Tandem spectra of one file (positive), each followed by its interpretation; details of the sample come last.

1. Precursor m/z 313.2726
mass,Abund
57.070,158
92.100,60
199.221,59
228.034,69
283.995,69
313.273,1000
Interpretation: Ion formula probably C19H37O3+. Observed at 18.9 min.

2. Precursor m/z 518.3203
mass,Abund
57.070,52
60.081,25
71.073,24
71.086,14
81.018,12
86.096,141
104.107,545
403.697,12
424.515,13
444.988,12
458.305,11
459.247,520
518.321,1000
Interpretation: Probably LPC 16:0, C24H50NO7P, as [M+Na]+. Observed at 19.0 min.
Peak assignments: 518.321 precursor; 459.247 C21H41NaO7P+; 104.107 C5H14NO+; 86.096 C5H12N+; 60.081 C3H10N+; 57.070 C4H9+

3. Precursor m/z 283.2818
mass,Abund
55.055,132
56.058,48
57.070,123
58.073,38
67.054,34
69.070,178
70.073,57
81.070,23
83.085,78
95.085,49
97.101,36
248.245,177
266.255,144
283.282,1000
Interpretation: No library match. No confident formula. Precursor loses NH3 to 266.255, H2O + NH3 to 248.245. Fragments with one fitting formula: 83.085 C6H11+, 81.070 C6H9+, 69.070 C5H9+, 67.054 C5H7+, 57.070 C4H9+, 55.055 C4H7+. Observed at 20.5 min.

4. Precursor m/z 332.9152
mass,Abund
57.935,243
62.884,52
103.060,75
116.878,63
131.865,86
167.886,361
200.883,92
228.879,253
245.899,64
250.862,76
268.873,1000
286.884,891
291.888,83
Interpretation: Likely inorganic or metal-containing ion. Observed at 23.2 min.

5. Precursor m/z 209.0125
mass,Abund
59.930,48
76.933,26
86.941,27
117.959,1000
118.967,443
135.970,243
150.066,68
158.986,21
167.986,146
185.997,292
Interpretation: Likely inorganic or metal-containing ion. Observed at 23.3 min.

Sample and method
Sample origin: Camellia sinensis with Eurotium cristatum
Medium: 17% initial moisture
Setting: 25 C fermentation temperature
Study: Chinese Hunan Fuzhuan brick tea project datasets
Tags: dark tea, solid fermentation, Fuzhuan brick tea
